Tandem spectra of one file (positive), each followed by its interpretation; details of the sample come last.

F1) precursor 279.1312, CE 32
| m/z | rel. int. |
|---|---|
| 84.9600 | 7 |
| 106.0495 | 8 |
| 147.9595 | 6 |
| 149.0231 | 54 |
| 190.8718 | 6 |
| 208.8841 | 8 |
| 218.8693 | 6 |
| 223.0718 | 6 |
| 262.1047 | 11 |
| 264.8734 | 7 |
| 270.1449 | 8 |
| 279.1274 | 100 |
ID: Mass differences fit NH3 to 262.1047. Low-mass fragments fit 106.0495 C3H8NO3+. Tentative formulas, best first: C12H20N2NaO4+, score 0.20. Elutes at 7.6 min.

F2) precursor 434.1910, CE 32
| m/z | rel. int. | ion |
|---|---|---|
| 57.0702 | 4 |  |
| 70.0657 | 4 |  |
| 74.0605 | 4 | C3H8NO+ |
| 84.0446 | 7 | C4H6NO+ |
| 84.0812 | 4 |  |
| 86.0967 | 17 | C5H12N+ |
| 103.0187 | 3 |  |
| 104.1070 | 88 | C5H14NO+ |
| 109.1007 | 3 |  |
| 135.1119 | 4 |  |
| 136.0761 | 6 | C8H10NO+ |
| 146.9824 | 16 | C2H5NaO4P+ |
| 175.1199 | 5 |  |
| 229.1442 | 5 | C12H21O4+ |
| 251.1256 | 11 | C12H20NaO4+ |
| 304.1635 | 4 |  |
| 373.2000 | 4 |  |
| 375.1176 | 100 | C14H25NaO8P+ loss of C3H9N |
| 375.2213 | 5 |  |
ID: A weak lead: LPC 9:1;O, C17H34NO8P, [M+Na]+. Elutes at 7.6 min.

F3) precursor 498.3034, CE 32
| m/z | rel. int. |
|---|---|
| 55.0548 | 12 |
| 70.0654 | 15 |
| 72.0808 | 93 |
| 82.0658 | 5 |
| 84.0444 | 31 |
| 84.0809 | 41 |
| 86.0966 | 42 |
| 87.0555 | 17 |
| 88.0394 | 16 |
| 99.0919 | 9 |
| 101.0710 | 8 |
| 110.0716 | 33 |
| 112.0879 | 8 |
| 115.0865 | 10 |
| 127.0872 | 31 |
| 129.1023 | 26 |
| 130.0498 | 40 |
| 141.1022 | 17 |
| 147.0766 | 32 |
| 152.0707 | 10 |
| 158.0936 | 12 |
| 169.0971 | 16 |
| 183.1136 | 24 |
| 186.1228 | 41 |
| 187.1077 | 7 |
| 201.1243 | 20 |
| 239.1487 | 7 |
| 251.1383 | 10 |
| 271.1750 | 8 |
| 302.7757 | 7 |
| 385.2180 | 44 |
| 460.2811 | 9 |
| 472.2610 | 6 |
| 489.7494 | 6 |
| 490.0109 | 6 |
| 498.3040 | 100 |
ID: Low-mass fragments fit 169.0971 C8H13N2O2+, 152.0707 C8H10NO2+, 147.0766 C5H11N2O3+, 141.1022 C7H13N2O+, 130.0498 C5H8NO3+, 129.1023 C6H13N2O+, 127.0872 C6H11N2O+, 115.0865 C5H11N2O+, 110.0716 C5H8N3+, 101.0710 C4H9N2O+, 99.0919 C5H11N2+, 88.0394 C3H6NO2+, 87.0555 C3H7N2O+, 86.0966 C5H12N+, 84.0809 C5H10N+, 84.0444 C4H6NO+, 82.0658 C5H8N+, 72.0808 C4H10N+, 70.0654 C4H8N+, 55.0548 C4H7+. Possible markers: 110.0716 (histidine immonium), 86.0966 (leucine or isoleucine immonium), 84.0809 (lysine or pipecolate immonium). Elutes at 7.6 min.

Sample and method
Acquired on: Thermo Q Exactive HF-X Orbitrap
Study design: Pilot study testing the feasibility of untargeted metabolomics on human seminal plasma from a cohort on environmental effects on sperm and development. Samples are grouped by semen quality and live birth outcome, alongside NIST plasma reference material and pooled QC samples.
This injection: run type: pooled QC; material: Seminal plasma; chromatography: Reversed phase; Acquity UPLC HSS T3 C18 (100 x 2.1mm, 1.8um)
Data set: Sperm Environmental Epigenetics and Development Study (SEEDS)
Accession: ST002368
